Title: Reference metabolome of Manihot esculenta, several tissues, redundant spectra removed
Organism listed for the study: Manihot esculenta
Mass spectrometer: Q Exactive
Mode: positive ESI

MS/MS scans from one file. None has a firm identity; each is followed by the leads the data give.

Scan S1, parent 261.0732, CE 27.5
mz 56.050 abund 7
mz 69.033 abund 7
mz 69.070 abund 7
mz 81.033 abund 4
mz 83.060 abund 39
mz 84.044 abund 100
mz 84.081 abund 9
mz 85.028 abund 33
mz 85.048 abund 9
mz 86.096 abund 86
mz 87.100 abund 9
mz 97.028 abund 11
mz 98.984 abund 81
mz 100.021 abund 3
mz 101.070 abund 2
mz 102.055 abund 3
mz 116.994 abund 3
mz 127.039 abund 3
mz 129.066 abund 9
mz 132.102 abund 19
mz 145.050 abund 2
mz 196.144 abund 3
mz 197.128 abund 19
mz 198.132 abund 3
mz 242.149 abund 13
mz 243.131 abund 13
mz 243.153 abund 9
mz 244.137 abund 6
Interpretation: Low-mass fragments fit 132.102 C6H14NO2+, 129.066 C5H9N2O2+, 97.028 C5H5O2+, 86.096 C5H12N+, 85.028 C4H5O2+, 84.081 C5H10N+, 84.044 C4H6NO+, 83.060 C4H7N2+, 69.070 C5H9+, 69.033 C4H5O+, 56.050 C3H6N+. Commonly read as 86.096 (leucine or isoleucine immonium), 84.044 (glutamate or glutamine fragment), though other structures fit.

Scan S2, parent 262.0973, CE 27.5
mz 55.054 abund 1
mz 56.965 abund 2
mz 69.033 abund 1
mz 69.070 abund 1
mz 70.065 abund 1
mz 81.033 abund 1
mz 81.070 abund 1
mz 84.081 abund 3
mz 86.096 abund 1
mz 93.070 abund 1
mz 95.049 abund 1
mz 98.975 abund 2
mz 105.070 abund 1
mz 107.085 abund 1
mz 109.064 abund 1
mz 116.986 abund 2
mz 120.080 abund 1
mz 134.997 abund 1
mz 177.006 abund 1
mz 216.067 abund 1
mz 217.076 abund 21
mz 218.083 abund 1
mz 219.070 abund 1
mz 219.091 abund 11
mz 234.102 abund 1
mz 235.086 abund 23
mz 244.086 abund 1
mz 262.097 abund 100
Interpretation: [M+H]+ of C16H11N3O; best candidate, uncertain: 10H-indolo[3,2-b]quinoline-11-carboxamide, NC(=O)c1c2ccccc2nc2c1[nH]c1ccccc12.
Peak assignments: 217.076 = C15H9N2+; 219.091 = C15H11N2+; 234.102 = C15H12N3+; 235.086 = C15H11N2O+; 244.086 = C16H10N3+; 262.097 = C16H12N3O+ precursor
Ranked candidates for C16H11N3O [M+H]+: 10H-indolo[3,2-b]quinoline-11-carboxamide, NC(=O)c1c2ccccc2nc2c1[nH]c1ccccc12 0.50; other 0.50

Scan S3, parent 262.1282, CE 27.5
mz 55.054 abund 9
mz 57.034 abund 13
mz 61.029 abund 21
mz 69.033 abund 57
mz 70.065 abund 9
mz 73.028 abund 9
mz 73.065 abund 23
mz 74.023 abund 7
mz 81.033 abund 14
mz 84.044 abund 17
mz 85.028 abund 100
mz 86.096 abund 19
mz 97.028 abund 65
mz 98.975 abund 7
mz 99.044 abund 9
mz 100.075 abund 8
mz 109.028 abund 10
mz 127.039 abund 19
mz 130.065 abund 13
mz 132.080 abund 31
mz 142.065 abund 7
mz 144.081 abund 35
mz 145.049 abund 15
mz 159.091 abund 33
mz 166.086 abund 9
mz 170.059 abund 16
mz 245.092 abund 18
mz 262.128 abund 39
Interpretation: Ion formula probably C11H20NO6+.
Peak assignments: 55.054 = C4H7+; 57.034 = C3H5O+; 61.029 = C2H5O2+; 69.033 = C4H5O+; 70.065 = C4H8N+; 73.028 = C3H5O2+; 73.065 = C4H9O+; 74.023 = C2H4NO2+; 81.033 = C5H5O+; 84.044 = C4H6NO+; 85.028 = C4H5O2+; 86.096 = C5H12N+; 97.028 = C5H5O2+; 99.044 = C5H7O2+; 100.075 = C5H10NO+; 109.028 = C6H5O2+; 127.039 = C6H7O3+; 130.065 = C9H8N+; 132.080 = C9H10N+; 142.065 = C10H8N+; 144.081 = C10H10N+; 145.049 = C6H9O4+; 166.086 = C9H12NO2+; 262.128 = C11H20NO6+ precursor
Ranked candidates for C11H19NO6 [M+H]+: Epdermin, CC(C)(CC#N)OC1OC(CO)C(O)C(O)C1O 0.07; 3-(beta-D-Glucopyranosyloxy)-2-methylbutanenitrile, CC(C#N)C(C)OC1OC(CO)C(O)C(O)C1O 0.04; other 0.89

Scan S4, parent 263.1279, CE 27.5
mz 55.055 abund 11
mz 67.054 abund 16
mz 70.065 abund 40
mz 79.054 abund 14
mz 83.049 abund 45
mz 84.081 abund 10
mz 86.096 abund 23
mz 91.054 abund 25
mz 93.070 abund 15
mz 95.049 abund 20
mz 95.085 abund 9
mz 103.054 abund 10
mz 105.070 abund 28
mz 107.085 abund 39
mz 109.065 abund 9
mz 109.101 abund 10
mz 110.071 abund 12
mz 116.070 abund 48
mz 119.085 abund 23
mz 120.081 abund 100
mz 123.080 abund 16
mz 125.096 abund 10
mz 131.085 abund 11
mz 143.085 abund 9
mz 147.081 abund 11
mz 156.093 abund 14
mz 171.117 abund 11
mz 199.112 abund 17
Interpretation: Precursor loses CH2O2 + H2O to 199.112, C5H8O4 to 131.085. Low-mass fragments fit 171.117 C13H15+, 143.085 C11H11+, 131.085 C10H11+, 125.096 C8H13O+, 123.080 C8H11O+, 120.081 C8H10N+, 119.085 C9H11+, 116.070 C5H10NO2+, 110.071 C5H8N3+, 109.101 C8H13+, 109.065 C7H9O+, 107.085 C8H11+, 105.070 C8H9+, 103.054 C8H7+, 95.085 C7H11+, 95.049 C6H7O+, 93.070 C7H9+, 91.054 C7H7+, 86.096 C5H12N+, 84.081 C5H10N+, 83.049 C5H7O+, 79.054 C6H7+, 70.065 C4H8N+, 67.054 C5H7+, 55.055 C4H7+. Commonly read as 120.081 (phenylalanine immonium), 91.054 (benzyl or tropylium), 86.096 (leucine or isoleucine immonium), though other structures fit.

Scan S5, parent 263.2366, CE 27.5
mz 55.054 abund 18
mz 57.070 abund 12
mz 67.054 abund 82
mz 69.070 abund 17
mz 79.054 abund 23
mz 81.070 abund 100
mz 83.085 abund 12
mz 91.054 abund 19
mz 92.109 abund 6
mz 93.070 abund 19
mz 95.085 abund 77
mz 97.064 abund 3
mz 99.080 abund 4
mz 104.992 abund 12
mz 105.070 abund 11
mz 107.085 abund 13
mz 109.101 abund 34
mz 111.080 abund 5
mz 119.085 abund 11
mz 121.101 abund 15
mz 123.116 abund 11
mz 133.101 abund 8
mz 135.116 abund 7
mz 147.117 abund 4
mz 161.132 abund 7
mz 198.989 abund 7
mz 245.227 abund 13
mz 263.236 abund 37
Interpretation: Ion formula C18H31O+; adduct and structure open.
Peak assignments: 55.054 = C4H7+; 57.070 = C4H9+; 67.054 = C5H7+; 69.070 = C5H9+; 79.054 = C6H7+; 81.070 = C6H9+; 83.085 = C6H11+; 91.054 = C7H7+; 93.070 = C7H9+; 95.085 = C7H11+; 99.080 = C6H11O+; 105.070 = C8H9+; 107.085 = C8H11+; 109.101 = C8H13+; 111.080 = C7H11O+; 119.085 = C9H11+; 121.101 = C9H13+; 123.116 = C9H15+; 133.101 = C10H13+; 135.116 = C10H15+; 161.132 = C12H17+; 263.236 = C18H31O+ precursor

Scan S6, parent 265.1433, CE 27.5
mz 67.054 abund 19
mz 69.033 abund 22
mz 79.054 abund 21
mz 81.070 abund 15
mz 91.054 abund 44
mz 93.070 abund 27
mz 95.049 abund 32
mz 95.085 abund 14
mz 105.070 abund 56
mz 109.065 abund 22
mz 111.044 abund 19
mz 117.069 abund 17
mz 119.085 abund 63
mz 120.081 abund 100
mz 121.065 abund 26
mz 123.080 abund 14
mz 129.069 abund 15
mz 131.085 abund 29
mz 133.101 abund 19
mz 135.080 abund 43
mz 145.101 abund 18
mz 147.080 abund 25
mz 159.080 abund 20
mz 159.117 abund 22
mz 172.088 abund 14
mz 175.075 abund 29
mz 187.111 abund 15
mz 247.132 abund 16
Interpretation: Precursor loses H2O to 247.132, C5H8O4 to 133.101, C6H10O4 to 119.085. Low-mass fragments fit 159.117 C12H15+, 145.101 C11H13+, 135.080 C9H11O+, 133.101 C10H13+, 131.085 C10H11+, 129.069 C10H9+, 123.080 C8H11O+, 121.065 C8H9O+, 120.081 C8H10N+, 119.085 C9H11+, 117.069 C9H9+, 111.044 C6H7O2+, 109.065 C7H9O+, 105.070 C8H9+, 95.085 C7H11+, 95.049 C6H7O+, 93.070 C7H9+, 91.054 C7H7+, 81.070 C6H9+, 79.054 C6H7+, 69.033 C4H5O+, 67.054 C5H7+. Commonly read as 120.081 (phenylalanine immonium), 91.054 (benzyl or tropylium), though other structures fit.

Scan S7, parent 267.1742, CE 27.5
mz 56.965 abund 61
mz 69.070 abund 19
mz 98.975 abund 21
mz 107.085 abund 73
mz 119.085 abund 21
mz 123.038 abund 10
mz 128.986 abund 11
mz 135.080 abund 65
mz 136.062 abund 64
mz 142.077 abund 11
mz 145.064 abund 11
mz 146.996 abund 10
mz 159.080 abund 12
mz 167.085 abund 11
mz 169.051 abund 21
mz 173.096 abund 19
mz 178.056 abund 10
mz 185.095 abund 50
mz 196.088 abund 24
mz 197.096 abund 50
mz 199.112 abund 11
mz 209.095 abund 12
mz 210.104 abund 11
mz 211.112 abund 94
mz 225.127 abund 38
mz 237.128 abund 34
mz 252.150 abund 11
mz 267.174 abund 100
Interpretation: Ion formula probably C19H23O+.
Peak assignments: 69.070 = C5H9+; 107.085 = C8H11+; 119.085 = C9H11+; 135.080 = C9H11O+; 142.077 = C11H10+•; 145.064 = C10H9O+; 159.080 = C11H11O+; 167.085 = C13H11+; 173.096 = C12H13O+; 185.095 = C13H13O+; 196.088 = C14H12O+•; 197.096 = C14H13O+; 199.112 = C14H15O+; 209.095 = C15H13O+; 210.104 = C15H14O+•; 211.112 = C15H15O+; 225.127 = C16H17O+; 237.128 = C17H17O+; 252.150 = C18H20O+•; 267.174 = C19H23O+ precursor
Ranked candidates for C19H24O2 [M+H-H2O]+: Methyltrienolone, CC1(O)CCC2C3CCC4=CC(=O)CCC4=C3C=CC21C 0.26; other 0.74

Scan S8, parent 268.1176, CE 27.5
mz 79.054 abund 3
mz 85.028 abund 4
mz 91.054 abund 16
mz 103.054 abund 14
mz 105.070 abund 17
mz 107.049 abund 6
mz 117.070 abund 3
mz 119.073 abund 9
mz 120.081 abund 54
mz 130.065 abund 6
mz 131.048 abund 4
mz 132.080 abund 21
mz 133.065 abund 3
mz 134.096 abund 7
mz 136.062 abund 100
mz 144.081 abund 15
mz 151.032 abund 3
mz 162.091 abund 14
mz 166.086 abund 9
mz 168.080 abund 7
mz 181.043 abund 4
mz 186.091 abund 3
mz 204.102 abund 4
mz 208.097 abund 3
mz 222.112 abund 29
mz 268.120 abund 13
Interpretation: Likely formula C13H17NO5 ([M+H]+, ion C13H18NO5+).
Peak assignments: 85.028 = C4H5O2+; 91.054 = C7H7+; 103.054 = C8H7+; 105.070 = C8H9+; 107.049 = C7H7O+; 120.081 = C8H10N+; 130.065 = C9H8N+; 132.080 = C9H10N+; 134.096 = C9H12N+; 144.081 = C10H10N+; 162.091 = C10H12NO+; 166.086 = C9H12NO2+; 168.080 = C12H10N+; 204.102 = C12H14NO2+; 222.112 = C12H16NO3+; 268.120 = C13H18NO5+ precursor

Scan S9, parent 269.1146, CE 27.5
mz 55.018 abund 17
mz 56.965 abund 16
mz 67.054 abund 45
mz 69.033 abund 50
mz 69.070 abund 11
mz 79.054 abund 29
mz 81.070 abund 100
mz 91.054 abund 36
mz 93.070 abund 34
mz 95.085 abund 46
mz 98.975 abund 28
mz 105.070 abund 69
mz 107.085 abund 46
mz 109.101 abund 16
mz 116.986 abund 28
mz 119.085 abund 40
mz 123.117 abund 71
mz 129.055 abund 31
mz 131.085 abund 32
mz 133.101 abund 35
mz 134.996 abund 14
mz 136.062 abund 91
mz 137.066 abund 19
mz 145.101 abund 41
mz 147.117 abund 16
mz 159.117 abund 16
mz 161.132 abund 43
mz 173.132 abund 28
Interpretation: Low-mass fragments fit 173.132 C13H17+, 161.132 C12H17+, 159.117 C12H15+, 147.117 C11H15+, 145.101 C11H13+, 136.062 C5H6N5+, 133.101 C10H13+, 131.085 C10H11+, 129.055 C6H9O3+, 123.117 C9H15+, 119.085 C9H11+, 109.101 C8H13+, 107.085 C8H11+, 105.070 C8H9+, 95.085 C7H11+, 93.070 C7H9+, 91.054 C7H7+, 81.070 C6H9+, 79.054 C6H7+, 69.070 C5H9+, 69.033 C4H5O+, 67.054 C5H7+, 55.018 C3H3O+. Commonly read as 136.062 (protonated adenine), 91.054 (benzyl or tropylium), though other structures fit.

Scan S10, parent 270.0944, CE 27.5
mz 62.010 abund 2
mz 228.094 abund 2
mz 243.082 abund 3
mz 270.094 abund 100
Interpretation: Ion formula probably C10H17NNaO6+.

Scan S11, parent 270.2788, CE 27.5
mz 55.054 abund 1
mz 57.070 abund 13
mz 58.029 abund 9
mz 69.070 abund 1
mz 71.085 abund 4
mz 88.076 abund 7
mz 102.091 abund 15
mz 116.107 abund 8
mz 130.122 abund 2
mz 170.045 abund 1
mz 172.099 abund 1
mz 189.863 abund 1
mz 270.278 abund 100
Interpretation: Tentatively Heptadecanamide, CCCCCCCCCCCCCCCCC(N)=O or a related isomer (C17H35NO, [M+H]+).
Peak assignments: 55.054 = C4H7+; 57.070 = C4H9+; 58.029 = C2H4NO+; 69.070 = C5H9+; 71.085 = C5H11+; 88.076 = C4H10NO+; 102.091 = C5H12NO+; 116.107 = C6H14NO+; 130.122 = C7H16NO+; 270.278 = C17H36NO+ precursor
Ranked candidates for C17H35NO [M+H]+: Heptadecanamide, CCCCCCCCCCCCCCCCC(N)=O 0.55; other 0.45

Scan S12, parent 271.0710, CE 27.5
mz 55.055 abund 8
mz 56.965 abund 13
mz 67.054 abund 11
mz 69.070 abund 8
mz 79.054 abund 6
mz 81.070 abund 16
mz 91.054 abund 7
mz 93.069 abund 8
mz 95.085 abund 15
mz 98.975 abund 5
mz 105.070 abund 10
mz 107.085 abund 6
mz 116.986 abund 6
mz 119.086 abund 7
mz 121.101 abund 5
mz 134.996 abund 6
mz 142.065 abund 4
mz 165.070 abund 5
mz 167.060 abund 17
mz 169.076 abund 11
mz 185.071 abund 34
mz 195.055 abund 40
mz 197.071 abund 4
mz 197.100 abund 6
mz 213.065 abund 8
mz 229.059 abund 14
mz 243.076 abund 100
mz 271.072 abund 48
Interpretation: Likely formula C14H10N2O4 ([M+H]+, ion C14H11N2O4+).
Peak assignments: 79.054 = C6H7+; 91.054 = C7H7+; 165.070 = C13H9+; 167.060 = C11H7N2+; 169.076 = C11H9N2+; 185.071 = C11H9N2O+; 195.055 = C12H7N2O+; 197.071 = C12H9N2O+; 213.065 = C12H9N2O2+; 243.076 = C13H11N2O3+; 271.072 = C14H11N2O4+ precursor

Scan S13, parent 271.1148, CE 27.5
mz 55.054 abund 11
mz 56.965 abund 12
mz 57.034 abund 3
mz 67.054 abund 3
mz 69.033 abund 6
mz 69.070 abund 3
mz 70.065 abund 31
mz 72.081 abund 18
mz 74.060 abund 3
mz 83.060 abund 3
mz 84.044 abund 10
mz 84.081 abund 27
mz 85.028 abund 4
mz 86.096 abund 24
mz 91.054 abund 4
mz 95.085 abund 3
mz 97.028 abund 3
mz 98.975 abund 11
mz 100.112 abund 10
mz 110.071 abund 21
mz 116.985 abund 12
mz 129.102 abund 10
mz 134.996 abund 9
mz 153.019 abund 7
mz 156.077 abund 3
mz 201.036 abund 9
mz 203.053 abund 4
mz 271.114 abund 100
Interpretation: Ranked ion formulas (unconfirmed): C9H15N6O4+ 0.13. Precursor loses C5H8 to 203.053. Low-mass fragments fit 156.077 C6H10N3O2+, 129.102 C6H13N2O+, 110.071 C5H8N3+, 100.112 C6H14N+, 95.085 C7H11+, 91.054 C7H7+, 86.096 C5H12N+, 85.028 C4H5O2+, 84.081 C5H10N+, 84.044 C4H6NO+, 83.060 C4H7N2+, 74.060 C3H8NO+, 72.081 C4H10N+, 70.065 C4H8N+, 69.070 C5H9+, 69.033 C4H5O+, 67.054 C5H7+, 57.034 C3H5O+, 55.054 C4H7+. Commonly read as 110.071 (histidine immonium), 86.096 (leucine or isoleucine immonium), 84.081 (lysine or pipecolate immonium), though other structures fit.

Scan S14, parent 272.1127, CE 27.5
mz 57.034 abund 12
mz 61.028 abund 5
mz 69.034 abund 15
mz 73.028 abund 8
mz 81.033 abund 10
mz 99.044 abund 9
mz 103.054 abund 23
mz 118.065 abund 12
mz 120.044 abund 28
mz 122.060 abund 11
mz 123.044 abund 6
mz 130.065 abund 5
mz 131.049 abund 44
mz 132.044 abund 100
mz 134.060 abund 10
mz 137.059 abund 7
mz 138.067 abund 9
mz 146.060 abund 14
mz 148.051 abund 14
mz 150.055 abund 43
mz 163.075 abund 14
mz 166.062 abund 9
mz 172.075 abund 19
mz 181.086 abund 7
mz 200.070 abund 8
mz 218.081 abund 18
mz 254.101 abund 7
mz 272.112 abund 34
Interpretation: [M+H]+ of C12H17NO6; best candidate, uncertain: O=C(O)c1ccccc1NCC(O)C(O)C(O)CO.
Peak assignments: 57.034 = C3H5O+; 61.028 = C2H5O2+; 69.034 = C4H5O+; 73.028 = C3H5O2+; 81.033 = C5H5O+; 99.044 = C5H7O2+; 103.054 = C8H7+; 118.065 = C8H8N+; 120.044 = C7H6NO+; 122.060 = C7H8NO+; 123.044 = C7H7O2+; 130.065 = C9H8N+; 131.049 = C9H7O+; 132.044 = C8H6NO+; 134.060 = C8H8NO+; 137.059 = C8H9O2+; 146.060 = C9H8NO+; 148.051 = C9H8O2+•; 150.055 = C8H8NO2+; 163.075 = C10H11O2+; 172.075 = C11H10NO+; 181.086 = C10H13O3+; 200.070 = C12H10NO2+; 218.081 = C12H12NO3+; 254.101 = C12H16NO5+; 272.112 = C12H18NO6+ precursor
Ranked candidates for C12H17NO6 [M+H]+: O=C(O)c1ccccc1NCC(O)C(O)C(O)CO 0.70; other 0.30

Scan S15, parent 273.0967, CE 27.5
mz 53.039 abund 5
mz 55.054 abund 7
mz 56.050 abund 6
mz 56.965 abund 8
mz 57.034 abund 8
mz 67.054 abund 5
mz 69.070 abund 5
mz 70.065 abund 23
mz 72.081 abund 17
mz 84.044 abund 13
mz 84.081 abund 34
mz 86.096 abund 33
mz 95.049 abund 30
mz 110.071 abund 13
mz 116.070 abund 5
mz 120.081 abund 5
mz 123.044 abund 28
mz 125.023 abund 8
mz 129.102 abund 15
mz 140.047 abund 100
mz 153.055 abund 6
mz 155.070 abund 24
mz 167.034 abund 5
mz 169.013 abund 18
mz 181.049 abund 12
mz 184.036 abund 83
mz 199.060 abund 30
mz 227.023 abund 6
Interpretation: Low-mass fragments fit 155.070 C8H11O3+, 153.055 C8H9O3+, 125.023 C6H5O3+, 123.044 C7H7O2+, 120.081 C8H10N+, 110.071 C5H8N3+, 95.049 C6H7O+, 86.096 C5H12N+, 84.081 C5H10N+, 84.044 C4H6NO+, 72.081 C4H10N+, 70.065 C4H8N+, 69.070 C5H9+, 57.034 C3H5O+, 56.050 C3H6N+, 55.054 C4H7+. Commonly read as 84.081 (lysine or pipecolate immonium), 70.065 (proline immonium), though other structures fit.
